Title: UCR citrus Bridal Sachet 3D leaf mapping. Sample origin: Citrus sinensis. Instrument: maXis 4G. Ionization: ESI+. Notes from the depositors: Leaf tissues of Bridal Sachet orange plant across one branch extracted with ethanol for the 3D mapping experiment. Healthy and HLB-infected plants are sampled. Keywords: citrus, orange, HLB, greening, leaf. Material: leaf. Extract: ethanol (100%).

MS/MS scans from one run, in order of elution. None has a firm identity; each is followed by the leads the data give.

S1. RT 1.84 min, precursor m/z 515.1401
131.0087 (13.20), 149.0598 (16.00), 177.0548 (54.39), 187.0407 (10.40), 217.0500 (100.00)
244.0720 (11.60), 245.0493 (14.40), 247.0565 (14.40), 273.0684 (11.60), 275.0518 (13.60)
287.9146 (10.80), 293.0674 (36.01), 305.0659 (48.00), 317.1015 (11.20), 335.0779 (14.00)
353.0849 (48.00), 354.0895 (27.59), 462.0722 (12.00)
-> The ion is C22H27O14+. This scan alone may not settle the call. Estimated probability 0.91.
Annotated peaks: m/z 353.0849 C16H17O9+ loss of C6H10O5; m/z 317.1015 C17H17O6+ loss of C5H10O8; m/z 305.0659 C15H13O7+; m/z 275.0518 C14H11O6+; m/z 245.0493 C6H13O10+; m/z 217.0500 C12H9O4+; m/z 177.0548 C10H9O3+; m/z 149.0598 C9H9O2+

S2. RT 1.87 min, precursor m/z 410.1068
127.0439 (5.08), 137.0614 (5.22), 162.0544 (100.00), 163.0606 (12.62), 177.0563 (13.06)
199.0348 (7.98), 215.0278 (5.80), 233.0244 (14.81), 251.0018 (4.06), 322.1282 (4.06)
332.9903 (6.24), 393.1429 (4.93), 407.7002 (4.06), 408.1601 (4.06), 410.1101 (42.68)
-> C18H20NO10+; most likely C18H19NO10 as [M+H]+. No structure assigned. This scan alone may not settle the call. Estimated probability 0.85.
Annotated peaks: m/z 410.1101 C18H20NO10+ precursor; m/z 322.1282 C16H20NO6+ loss of C2O4; m/z 251.0018 C7H7O10+ loss of C11H13N; m/z 162.0544 C9H8NO2+

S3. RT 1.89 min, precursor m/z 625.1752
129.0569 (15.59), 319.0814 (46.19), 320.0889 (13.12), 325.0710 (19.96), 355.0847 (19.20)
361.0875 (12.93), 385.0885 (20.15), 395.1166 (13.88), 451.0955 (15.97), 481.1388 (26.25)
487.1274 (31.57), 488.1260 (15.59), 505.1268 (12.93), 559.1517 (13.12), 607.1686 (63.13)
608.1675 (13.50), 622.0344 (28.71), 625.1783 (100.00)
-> Ion formula probably C28H33O16+. Estimated probability 0.83.
Annotated peaks: m/z 625.1783 C28H33O16+ precursor; m/z 607.1686 C28H31O15+ loss of H2O; m/z 487.1274 C17H27O16+ loss of C11H6; m/z 395.1166 C15H23O12+; m/z 385.0885 C20H17O8+; m/z 361.0875 C18H17O8+; m/z 355.0847 C12H19O12+; m/z 325.0710 C18H13O6+; m/z 319.0814 C16H15O7+

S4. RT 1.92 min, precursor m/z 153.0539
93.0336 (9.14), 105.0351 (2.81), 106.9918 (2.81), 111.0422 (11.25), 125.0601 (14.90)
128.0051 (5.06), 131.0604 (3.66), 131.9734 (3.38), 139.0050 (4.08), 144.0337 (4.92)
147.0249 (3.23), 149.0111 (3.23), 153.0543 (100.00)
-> C8H9O3+; most likely C8H8O3 as [M+H]+. No structure assigned. Estimated probability 0.85.
Chance of each structure for C8H8O3 [M+H]+: 0.33 Vanillin, COc1cc(C=O)ccc1O; 0.04 4-methoxy-3-methyl-5-methylidenecyclopent-3-ene-1,2-dione, C=C1C(=O)C(=O)C(C)=C1OC; 0.03 6,7-dihydro-5H-cyclopenta[b]pyran-2,4-dione, O=C1CC(=O)C2=C(CCC2)O1; 0.60 none of these
Annotated peaks: m/z 153.0543 C8H9O3+ precursor; m/z 125.0601 C7H9O2+ loss of CO; m/z 111.0422 C6H7O2+ loss of C2H2O; m/z 93.0336 C6H5O+ loss of C2H4O2

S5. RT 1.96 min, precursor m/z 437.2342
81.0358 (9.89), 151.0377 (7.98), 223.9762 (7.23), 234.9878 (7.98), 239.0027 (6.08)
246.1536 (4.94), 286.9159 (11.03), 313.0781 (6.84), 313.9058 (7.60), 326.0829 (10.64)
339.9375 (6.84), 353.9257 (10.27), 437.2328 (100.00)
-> The ion is C18H38NaO10+. This ion alone may not settle the call.

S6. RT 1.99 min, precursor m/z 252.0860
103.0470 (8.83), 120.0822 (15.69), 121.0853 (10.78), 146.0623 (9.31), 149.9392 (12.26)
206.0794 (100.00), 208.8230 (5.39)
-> Ion formula probably C12H14NO5+. Estimated probability 0.65.
Chance of each structure for C12H13NO5 [M+H]+: 0.11 2-[(2-methoxy-2-oxoacetyl)amino]-3-phenylpropanoic acid, COC(=O)C(=O)NC(Cc1ccccc1)C(=O)O (in silico); 0.89 none of these
Annotated peaks: m/z 206.0794 C11H12NO3+ loss of CH2O2

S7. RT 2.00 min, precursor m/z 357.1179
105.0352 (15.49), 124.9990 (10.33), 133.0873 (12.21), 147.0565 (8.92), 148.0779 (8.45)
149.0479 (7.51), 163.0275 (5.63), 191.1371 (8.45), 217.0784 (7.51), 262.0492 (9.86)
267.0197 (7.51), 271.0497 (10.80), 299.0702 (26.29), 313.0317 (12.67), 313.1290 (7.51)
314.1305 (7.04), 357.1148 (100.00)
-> Ion formula probably C14H22NaO9+. This ion alone may not settle the call.

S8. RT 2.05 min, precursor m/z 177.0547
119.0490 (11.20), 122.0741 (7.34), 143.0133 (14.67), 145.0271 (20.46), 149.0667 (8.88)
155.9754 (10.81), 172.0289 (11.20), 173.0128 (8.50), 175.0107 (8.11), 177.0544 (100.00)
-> Ion formula probably C10H9O3+.

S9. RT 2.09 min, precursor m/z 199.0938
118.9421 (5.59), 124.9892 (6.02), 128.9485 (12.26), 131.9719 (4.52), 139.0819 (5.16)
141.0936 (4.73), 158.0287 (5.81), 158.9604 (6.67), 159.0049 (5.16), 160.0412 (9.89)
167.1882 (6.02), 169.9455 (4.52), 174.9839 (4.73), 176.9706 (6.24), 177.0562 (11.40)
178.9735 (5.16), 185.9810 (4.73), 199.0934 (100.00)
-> The ion is C8H16NaO4+. This ion alone may not settle the call.

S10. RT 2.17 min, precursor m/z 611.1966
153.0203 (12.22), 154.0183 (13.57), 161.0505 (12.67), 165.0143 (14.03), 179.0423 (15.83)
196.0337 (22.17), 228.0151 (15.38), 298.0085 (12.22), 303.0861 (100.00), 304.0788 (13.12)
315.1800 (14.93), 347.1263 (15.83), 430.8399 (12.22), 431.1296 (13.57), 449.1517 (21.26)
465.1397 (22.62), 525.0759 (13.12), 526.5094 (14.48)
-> [M+H]+ of C28H34O15; a weak lead is Neohesperidin, COc1ccc(C2CC(=O)c3c(O)cc(OC4OC(CO)C(O)C(O)C4OC4OC(C)C(O)C(O)C4O)cc3O2)cc1O or something close to it. Estimated probability 0.56.
Chance of each structure for C28H34O15 [M+H]+: 0.30 Hesperidin, COc1ccc(C2CC(=O)c3c(O)cc(OC4OC(COC5OC(C)C(O)C(O)C5O)C(O)C(O)C4O)cc3O2)cc1O; 0.04 Clematin, COc1cc(C2CC(=O)c3c(O)cc(OC4OC(COC5OC(C)C(O)C(O)C5O)C(O)C(O)C4O)cc3O2)ccc1O; 0.03 Neohesperidin, COc1ccc(C2CC(=O)c3c(O)cc(OC4OC(CO)C(O)C(O)C4OC4OC(C)C(O)C(O)C4O)cc3O2)cc1O; 0.63 none of these
Annotated peaks: m/z 465.1397 C22H25O11+ loss of C6H10O4; m/z 431.1296 C22H23O9+ loss of C6H12O6; m/z 315.1800 C16H27O6+; m/z 303.0861 C16H15O6+

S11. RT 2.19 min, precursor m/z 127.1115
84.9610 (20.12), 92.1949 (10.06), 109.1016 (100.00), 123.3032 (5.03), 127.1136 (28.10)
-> C8H15O+; most likely C8H14O as [M+H]+. No structure assigned. Estimated probability 0.75.
Annotated peaks: m/z 109.1016 C8H13+ loss of H2O

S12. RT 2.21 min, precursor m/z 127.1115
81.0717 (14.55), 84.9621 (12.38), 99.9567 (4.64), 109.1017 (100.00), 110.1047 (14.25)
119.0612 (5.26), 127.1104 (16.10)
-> Ion formula probably C8H15O+. This scan alone may not settle the call. Estimated probability 0.89.
Annotated peaks: m/z 127.1104 C8H15O+ precursor; m/z 109.1017 C8H13+ loss of H2O

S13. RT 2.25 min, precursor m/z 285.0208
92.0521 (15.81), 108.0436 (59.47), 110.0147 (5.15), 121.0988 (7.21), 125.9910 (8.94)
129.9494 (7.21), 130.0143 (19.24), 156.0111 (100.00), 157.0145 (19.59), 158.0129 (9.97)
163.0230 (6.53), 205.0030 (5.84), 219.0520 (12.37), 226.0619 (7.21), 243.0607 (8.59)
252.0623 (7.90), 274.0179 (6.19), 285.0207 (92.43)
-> [M+H]+ of C10H9ClN4O2S, probably Sulfachloropyridazine, Nc1ccc(S(=O)(=O)Nc2ccc(Cl)nn2)cc1. Estimated probability 0.87.
Chance of each structure for C10H9ClN4O2S [M+H]+: 0.87 Sulfachloropyridazine, Nc1ccc(S(=O)(=O)Nc2ccc(Cl)nn2)cc1; 0.04 Sulfaclozine, Nc1ccc(S(=O)(=O)Nc2cncc(Cl)n2)cc1; 0.09 none of these
Annotated peaks: m/z 285.0207 C10H10ClN4O2S+ precursor; m/z 156.0111 C6H6NO2S+ (piece *S(=O)(=O)c1ccc(N)cc1); m/z 129.9494 C4HClNS+ loss of C6H9N3O2; m/z 108.0436 C6H6NO+ loss of C4H4ClN3OS

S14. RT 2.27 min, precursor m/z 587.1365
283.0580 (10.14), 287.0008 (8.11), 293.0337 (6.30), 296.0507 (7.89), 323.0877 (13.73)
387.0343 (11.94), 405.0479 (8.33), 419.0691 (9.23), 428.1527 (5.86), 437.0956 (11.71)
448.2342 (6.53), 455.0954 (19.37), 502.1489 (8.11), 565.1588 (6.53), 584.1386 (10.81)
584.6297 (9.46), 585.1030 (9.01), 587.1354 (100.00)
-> Ion formula probably C26H28NaO14+. Estimated probability 0.80.
Annotated peaks: m/z 587.1354 C26H28NaO14+ precursor; m/z 419.0691 C21H16NaO8+ loss of C5H12O6

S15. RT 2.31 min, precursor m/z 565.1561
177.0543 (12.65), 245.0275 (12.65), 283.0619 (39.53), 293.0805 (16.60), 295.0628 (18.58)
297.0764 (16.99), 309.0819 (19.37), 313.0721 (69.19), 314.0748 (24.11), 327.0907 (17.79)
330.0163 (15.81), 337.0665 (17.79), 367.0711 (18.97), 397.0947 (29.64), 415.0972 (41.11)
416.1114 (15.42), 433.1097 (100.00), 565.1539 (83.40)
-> [M+H]+ of C26H28O14; probably Isovitexin 2''-O-arabinoside, O=c1cc(-c2ccc(O)cc2)oc2cc(O)c(C3OC(CO)C(O)C(O)C3OC3OCC(O)C(O)C3O)c(O)c12 or a near isomer. Estimated probability 0.74.
Chance of each structure for C26H28O14 [M+H]+: 0.09 Isovitexin 2''-O-arabinoside, O=c1cc(-c2ccc(O)cc2)oc2cc(O)c(C3OC(CO)C(O)C(O)C3OC3OCC(O)C(O)C3O)c(O)c12; 0.04 O=c1cc(-c2ccc(O)cc2)oc2c(C3OC(CO)C(O)C(O)C3OC3OC(CO)C(O)C3O)c(O)cc(O)c12; 0.87 none of these
Annotated peaks: m/z 565.1539 C26H29O14+ precursor; m/z 433.1097 C21H21O10+ loss of C5H8O4; m/z 415.0972 C21H19O9+ loss of C5H10O5; m/z 397.0947 C14H21O13+ loss of C12H8O; m/z 337.0665 C19H13O6+; m/z 327.0907 C11H19O11+; m/z 313.0721 C17H13O6+; m/z 309.0819 C11H17O10+; m/z 297.0764 C17H13O5+; m/z 295.0628 C10H15O10+; m/z 293.0805 C18H13O4+; m/z 245.0275 C9H9O8+; m/z 177.0543 C10H9O3+

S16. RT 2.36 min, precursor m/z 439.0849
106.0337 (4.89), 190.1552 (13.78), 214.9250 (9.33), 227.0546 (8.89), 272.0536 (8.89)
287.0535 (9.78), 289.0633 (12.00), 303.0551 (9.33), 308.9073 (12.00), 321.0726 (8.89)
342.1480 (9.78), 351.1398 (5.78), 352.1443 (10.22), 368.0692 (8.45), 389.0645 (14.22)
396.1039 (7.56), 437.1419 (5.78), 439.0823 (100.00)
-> The ion is C17H20NaO12+. This ion alone may not settle the call.

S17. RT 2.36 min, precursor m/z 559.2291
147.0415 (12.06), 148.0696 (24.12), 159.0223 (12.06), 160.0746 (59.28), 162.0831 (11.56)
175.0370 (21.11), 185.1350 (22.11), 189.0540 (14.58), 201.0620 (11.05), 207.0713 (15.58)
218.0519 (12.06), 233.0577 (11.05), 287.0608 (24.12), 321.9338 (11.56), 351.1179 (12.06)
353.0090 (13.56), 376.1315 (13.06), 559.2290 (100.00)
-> C28H35N2O10+; most likely C28H34N2O10 as [M+H]+. No structure assigned. This scan alone may not settle the call. Estimated probability 0.75.
Chance of each structure for C28H34N2O10 [M+H]+: 0.12 CNCCc1c[nH]c2ccc(OC3OC(COC(=O)C=Cc4cc(OC)c(O)c(OC)c4)C(O)C(O)C3O)cc12 (in silico); 0.88 none of these
Annotated peaks: m/z 559.2290 C28H35N2O10+ precursor; m/z 351.1179 C16H19N2O7+; m/z 233.0577 C16H9O2+; m/z 189.0540 C11H9O3+; m/z 175.0370 C10H7O3+; m/z 160.0746 C10H10NO+

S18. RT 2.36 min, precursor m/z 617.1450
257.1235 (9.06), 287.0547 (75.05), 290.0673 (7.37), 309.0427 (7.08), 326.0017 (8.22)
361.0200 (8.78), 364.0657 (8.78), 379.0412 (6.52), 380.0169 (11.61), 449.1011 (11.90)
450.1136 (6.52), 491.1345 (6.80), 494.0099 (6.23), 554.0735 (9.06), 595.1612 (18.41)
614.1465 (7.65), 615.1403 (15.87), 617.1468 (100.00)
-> Ion formula probably C27H30NaO15+. Estimated probability 0.53.
Annotated peaks: m/z 379.0412 C18H12NaO8+; m/z 287.0547 C15H11O6+; m/z 257.1235 C9H21O8+

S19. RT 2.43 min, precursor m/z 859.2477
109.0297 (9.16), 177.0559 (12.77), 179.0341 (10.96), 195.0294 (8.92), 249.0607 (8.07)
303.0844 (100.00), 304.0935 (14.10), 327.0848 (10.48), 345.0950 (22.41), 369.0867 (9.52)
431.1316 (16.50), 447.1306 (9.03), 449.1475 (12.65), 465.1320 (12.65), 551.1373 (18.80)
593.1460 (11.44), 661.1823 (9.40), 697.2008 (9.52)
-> C37H47O23+; most likely C37H46O23 as [M+H]+. No structure assigned. Likely class: Flavonoids. Estimated probability 0.87.
Annotated peaks: m/z 661.1823 C24H37O21+ loss of C13H10O2; m/z 593.1460 C27H29O15+; m/z 551.1373 C25H27O14+; m/z 465.1320 C29H21O6+; m/z 449.1475 C15H29O15+; m/z 431.1316 C22H23O9+; m/z 345.0950 C18H17O7+; m/z 327.0848 C18H15O6+; m/z 303.0844 C16H15O6+; m/z 249.0607 C9H13O8+; m/z 195.0294 C9H7O5+; m/z 179.0341 C9H7O4+

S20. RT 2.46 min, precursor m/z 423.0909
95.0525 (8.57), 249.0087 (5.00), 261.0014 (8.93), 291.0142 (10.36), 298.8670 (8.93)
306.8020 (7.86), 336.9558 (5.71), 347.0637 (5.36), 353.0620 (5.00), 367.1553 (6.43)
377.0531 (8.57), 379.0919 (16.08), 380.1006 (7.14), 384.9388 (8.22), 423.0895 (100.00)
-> Ion formula probably C17H20NaO11+. This scan alone may not settle the call.

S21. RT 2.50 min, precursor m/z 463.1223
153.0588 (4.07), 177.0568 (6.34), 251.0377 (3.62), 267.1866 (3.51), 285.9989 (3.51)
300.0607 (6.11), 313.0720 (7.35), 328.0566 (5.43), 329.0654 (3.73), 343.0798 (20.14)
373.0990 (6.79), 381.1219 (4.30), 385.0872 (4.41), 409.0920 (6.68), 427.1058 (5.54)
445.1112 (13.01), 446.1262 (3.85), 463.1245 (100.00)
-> Ion formula probably C22H23O11+.

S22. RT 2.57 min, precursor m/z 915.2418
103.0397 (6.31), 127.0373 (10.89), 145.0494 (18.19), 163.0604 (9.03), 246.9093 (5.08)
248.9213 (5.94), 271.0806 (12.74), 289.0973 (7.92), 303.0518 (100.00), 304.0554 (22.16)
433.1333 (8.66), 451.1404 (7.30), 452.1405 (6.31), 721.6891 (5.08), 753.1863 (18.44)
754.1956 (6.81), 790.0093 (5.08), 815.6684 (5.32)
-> C39H47O25+; most likely C39H46O25 as [M+H]+. No structure assigned. Estimated probability 0.85.
Annotated peaks: m/z 753.1863 C33H37O20+ loss of C6H10O5; m/z 433.1333 C18H25O12+; m/z 303.0518 C8H15O12+; m/z 289.0973 C23H13+; m/z 271.0806 C12H15O7+; m/z 163.0604 C6H11O5+; m/z 145.0494 C6H9O4+; m/z 127.0373 C6H7O3+; m/z 103.0397 C4H7O3+

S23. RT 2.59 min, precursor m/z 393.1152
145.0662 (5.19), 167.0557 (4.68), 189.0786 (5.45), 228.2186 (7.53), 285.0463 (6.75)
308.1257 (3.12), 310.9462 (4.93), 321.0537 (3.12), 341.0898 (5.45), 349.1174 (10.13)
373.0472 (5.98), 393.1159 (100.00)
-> Ion formula probably C17H22NaO9+. This ion alone may not settle the call.

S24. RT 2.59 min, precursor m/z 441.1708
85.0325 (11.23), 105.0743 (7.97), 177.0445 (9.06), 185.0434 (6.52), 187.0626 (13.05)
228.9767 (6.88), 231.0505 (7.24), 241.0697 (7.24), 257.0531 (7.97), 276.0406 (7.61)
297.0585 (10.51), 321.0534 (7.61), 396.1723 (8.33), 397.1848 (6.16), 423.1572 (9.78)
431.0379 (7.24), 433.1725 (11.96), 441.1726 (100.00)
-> Ion formula probably C19H30NaO10+. This scan alone may not settle the call.

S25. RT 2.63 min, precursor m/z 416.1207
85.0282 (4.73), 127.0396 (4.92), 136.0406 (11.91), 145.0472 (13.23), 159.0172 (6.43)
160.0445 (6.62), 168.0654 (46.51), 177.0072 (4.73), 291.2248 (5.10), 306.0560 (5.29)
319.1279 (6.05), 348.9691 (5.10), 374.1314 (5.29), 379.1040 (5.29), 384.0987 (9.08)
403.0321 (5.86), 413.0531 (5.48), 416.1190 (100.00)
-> The ion is C17H22NO11+. This scan alone may not settle the call.
